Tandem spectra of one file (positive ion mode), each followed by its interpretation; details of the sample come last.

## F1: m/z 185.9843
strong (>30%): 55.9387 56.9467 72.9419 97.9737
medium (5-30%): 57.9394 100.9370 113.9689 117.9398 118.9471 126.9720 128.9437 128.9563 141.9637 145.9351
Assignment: Reads as inorganic or metal-containing ion. (p = 0.80). Elutes at 972 s.

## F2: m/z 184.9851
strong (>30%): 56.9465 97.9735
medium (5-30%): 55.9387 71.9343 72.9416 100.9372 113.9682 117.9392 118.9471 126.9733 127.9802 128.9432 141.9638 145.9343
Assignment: Reads as inorganic or metal-containing ion. (p = 0.80). Elutes at 1033 s.

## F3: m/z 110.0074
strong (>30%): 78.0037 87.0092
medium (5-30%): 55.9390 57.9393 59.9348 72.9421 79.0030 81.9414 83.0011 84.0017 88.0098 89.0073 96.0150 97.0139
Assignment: Reads as inorganic or metal-containing ion. A better scan would help confirm this. (p = 0.78). Elutes at 971 s.

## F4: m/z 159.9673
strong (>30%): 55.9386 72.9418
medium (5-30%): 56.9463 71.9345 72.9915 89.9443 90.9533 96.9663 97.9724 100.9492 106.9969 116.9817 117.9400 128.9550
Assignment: Reads as inorganic or metal-containing ion. (p = 0.65). Elutes at 983 s.

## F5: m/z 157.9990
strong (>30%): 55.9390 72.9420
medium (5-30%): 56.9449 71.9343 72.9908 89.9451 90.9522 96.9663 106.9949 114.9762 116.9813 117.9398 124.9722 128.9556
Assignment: Reads as inorganic or metal-containing ion. (p = 0.65). Elutes at 969 s.

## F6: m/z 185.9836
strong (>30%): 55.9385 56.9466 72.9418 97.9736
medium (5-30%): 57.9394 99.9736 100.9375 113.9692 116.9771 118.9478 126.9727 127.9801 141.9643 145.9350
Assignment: Reads as inorganic or metal-containing ion. (p = 0.80). Elutes at 995 s.

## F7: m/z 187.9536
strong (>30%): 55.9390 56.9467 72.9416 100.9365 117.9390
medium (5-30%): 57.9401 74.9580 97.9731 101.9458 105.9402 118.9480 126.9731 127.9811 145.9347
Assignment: Reads as inorganic or metal-containing ion. (p = 0.65). Elutes at 1026 s.

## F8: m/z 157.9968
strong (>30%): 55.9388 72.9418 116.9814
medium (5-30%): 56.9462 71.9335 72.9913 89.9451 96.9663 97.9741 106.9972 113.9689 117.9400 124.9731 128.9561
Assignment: Reads as inorganic or metal-containing ion. (p = 0.65). Elutes at 964 s.

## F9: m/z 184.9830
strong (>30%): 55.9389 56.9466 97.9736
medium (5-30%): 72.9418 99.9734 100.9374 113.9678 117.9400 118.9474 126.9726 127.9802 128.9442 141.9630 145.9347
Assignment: Reads as inorganic or metal-containing ion. (p = 0.80). Elutes at 982 s.

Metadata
Sample origin: Mus musculus
Mass spectrometer: impact II
Sample: method: reversed-phase C18, positive mode, Impact II QTOF
Dataset: Analysis of dietary 13C6 isotope tracing through untargeted metabolomics - Reversephasepositive part
Keywords: Kidney
MassIVE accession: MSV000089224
